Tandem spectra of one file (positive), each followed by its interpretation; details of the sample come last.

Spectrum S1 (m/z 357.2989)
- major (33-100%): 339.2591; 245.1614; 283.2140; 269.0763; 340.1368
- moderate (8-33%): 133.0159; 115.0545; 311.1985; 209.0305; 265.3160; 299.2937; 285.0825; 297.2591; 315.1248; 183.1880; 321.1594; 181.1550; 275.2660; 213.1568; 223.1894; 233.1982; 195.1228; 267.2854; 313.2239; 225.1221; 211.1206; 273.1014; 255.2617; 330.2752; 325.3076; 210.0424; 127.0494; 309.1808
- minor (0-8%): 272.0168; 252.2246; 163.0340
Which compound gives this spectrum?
Best ion formula, uncertain: C21H41O4+. A better scan would help confirm this. Much of the strong signal is not assigned to this ion. RT 82.8 min.

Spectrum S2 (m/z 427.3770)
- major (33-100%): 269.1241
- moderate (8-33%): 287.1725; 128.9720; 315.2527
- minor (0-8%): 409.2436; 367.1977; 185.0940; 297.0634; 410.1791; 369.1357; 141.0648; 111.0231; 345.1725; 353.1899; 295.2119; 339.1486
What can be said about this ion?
Composition C26H51O4+; not identified further. A better scan would help confirm this. Much of the strong signal is not assigned to this ion. RT 82.8 min.

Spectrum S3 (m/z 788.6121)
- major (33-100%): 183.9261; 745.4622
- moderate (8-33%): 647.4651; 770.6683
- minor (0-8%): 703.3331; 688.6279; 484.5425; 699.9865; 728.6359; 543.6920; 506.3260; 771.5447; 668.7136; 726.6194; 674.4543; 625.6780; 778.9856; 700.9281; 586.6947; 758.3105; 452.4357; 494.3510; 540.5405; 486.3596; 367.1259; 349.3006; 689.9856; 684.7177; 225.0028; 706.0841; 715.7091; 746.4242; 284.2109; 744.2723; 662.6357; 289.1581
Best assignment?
Best ion formula, uncertain: C44H87NO8P+. RT 82.9 min.

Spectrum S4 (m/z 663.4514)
- major (33-100%): 495.2649 [C30H40O4P+]; 551.3280 [C34H48O4P+]
- moderate (8-33%): 607.3904 [C38H56O4P+ (C4H8 lost)]; 439.2026 [C26H32O4P+]
What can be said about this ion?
Likely Tris(2,4-di-tert-butylphenyl)phosphate, CC(C)(C)c1ccc(OP(=O)(Oc2ccc(C(C)(C)C)cc2C(C)(C)C)Oc2ccc(C(C)(C)C)cc2C(C)(C)C)c(C(C)(C)C)c1 (C42H63O4P, [M+H]+). RT 82.9 min.
Candidates for C42H63O4P [M+H]+, with the chance of each: Tris(2,4-di-tert-butylphenyl)phosphate, CC(C)(C)c1ccc(OP(=O)(Oc2ccc(C(C)(C)C)cc2C(C)(C)C)Oc2ccc(C(C)(C)C)cc2C(C)(C)C)c(C(C)(C)C)c1: 0.80 | tris(3,5-ditert-butylphenyl) phosphate, CC(C)(C)c1cc(OP(=O)(Oc2cc(C(C)(C)C)cc(C(C)(C)C)c2)Oc2cc(C(C)(C)C)cc(C(C)(C)C)c2)cc(C(C)(C)C)c1: 0.04 | not listed: 0.16

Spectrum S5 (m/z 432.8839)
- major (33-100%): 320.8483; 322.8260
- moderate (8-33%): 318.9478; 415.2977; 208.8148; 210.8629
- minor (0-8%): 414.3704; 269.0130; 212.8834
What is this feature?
Reads as inorganic or metal-containing ion. A better scan would help confirm this. RT 82.9 min.

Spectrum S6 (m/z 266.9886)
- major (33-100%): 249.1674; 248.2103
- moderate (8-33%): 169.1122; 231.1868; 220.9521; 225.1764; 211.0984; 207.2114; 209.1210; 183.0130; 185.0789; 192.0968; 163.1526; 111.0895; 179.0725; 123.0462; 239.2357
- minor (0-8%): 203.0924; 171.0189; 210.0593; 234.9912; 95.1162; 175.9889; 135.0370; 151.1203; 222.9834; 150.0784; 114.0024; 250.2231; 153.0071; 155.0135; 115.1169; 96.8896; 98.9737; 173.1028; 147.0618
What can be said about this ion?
Reads as inorganic or metal-containing ion. A better scan would help confirm this. RT 82.9 min.

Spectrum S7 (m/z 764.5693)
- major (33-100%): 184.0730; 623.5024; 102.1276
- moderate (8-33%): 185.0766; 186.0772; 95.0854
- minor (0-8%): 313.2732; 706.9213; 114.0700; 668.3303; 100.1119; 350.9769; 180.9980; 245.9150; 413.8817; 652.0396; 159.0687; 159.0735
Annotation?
By mass alone: 102.1276 C6H16N+, 95.0854 C7H11+. RT 83.0 min.

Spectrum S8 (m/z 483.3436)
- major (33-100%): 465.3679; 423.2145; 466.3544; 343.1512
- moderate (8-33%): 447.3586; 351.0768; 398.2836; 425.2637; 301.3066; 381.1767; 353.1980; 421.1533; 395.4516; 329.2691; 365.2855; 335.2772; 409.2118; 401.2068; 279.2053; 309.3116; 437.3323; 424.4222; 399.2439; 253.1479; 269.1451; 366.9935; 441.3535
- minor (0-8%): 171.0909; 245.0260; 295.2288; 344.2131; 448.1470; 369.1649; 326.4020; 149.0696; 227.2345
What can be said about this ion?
Best ion formula, uncertain: C29H48NaO4+. This ion alone may not settle the call. RT 83.0 min.

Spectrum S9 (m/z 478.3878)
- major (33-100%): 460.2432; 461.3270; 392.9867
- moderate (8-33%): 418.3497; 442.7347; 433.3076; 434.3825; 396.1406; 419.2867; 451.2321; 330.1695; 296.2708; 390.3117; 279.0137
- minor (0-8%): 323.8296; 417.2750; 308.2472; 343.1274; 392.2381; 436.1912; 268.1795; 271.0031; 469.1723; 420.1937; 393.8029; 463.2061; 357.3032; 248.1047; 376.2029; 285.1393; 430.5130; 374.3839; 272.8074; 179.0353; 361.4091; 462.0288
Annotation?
Best ion formula, uncertain: C29H52NO4+. A better scan would help confirm this. Much of the strong signal is not assigned to this ion. RT 83.2 min.

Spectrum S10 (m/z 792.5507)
- major (33-100%): 651.5465 [C40H76O4P+]
- moderate (8-33%): 749.5837
- minor (0-8%): 612.7330; 774.6537; 734.4520; 732.6547; 669.7321; 648.4518; 508.4145
Which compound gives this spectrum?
Composition C45H79NO8P+; not identified further. A better scan would help confirm this. RT 83.3 min.

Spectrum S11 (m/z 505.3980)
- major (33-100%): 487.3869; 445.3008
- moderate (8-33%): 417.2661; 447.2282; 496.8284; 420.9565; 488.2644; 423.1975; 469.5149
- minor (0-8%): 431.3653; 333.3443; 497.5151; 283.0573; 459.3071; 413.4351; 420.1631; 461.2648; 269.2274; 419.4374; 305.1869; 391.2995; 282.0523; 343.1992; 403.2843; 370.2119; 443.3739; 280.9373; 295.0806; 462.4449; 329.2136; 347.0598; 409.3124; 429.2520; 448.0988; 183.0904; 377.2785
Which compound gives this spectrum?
Best ion formula, uncertain: C30H53N2O4+. RT 83.3 min.

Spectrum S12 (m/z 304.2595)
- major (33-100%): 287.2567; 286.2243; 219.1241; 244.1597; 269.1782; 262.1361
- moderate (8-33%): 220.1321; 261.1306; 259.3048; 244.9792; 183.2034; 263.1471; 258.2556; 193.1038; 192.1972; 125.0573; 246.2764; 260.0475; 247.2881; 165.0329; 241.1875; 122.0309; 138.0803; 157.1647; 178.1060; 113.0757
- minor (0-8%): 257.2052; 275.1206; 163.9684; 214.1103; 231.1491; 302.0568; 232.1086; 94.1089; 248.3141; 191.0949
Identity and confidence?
Best ion formula, uncertain: C18H35NNaO+. This ion alone may not settle the call. Much of the strong signal is not assigned to this ion. RT 83.3 min.

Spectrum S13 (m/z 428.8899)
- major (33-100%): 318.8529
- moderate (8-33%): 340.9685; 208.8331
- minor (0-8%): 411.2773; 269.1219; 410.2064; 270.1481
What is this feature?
Reads as inorganic or metal-containing ion. RT 83.4 min.

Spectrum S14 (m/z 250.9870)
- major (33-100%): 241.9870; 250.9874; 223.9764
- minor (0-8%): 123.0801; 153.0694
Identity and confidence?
Reads as inorganic or metal-containing ion. RT 83.4 min.

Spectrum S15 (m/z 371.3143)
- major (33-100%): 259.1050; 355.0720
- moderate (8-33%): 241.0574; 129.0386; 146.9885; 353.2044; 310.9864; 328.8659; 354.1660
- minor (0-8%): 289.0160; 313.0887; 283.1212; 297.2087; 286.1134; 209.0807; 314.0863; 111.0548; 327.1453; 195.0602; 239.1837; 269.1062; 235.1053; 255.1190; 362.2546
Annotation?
Best ion formula, uncertain: C22H43O4+. A better scan would help confirm this. Much of the strong signal is not assigned to this ion. RT 83.4 min.

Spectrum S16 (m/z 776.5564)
- major (33-100%): 392.2484; 385.3654 [C24H49O3+]; 733.5883; 758.7560
- moderate (8-33%): 759.5453
- minor (0-8%): 635.6841; 716.4941; 730.6122; 678.7413; 323.0109; 623.1082; 591.5326 [C38H71O4+]; 630.6957; 628.7246; 751.4657; 717.6119; 663.6561; 551.5225; 676.4620; 643.5419; 418.2655; 740.7185; 444.0959; 291.0364; 184.1889; 664.4592; 352.3414; 624.6810; 641.5214; 406.3069; 392.9482; 714.3885; 466.3184; 718.3093; 576.6509
What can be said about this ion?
Tentatively the lipid PE 40:5 (C45H80NO8P, [M+H-H2O]+). A better scan would help confirm this. RT 83.4 min.

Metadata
Organism or sample type: Mus musculus
MS platform: LTQ Orbitrap Velos
Treatment: mock (PBS)
Strain: C57BL/6J
Extract: MPLEx chloroform/methanol, lipid phase
Method: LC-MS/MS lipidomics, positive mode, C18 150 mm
Material: brain cortex
Time: 4 days
Project: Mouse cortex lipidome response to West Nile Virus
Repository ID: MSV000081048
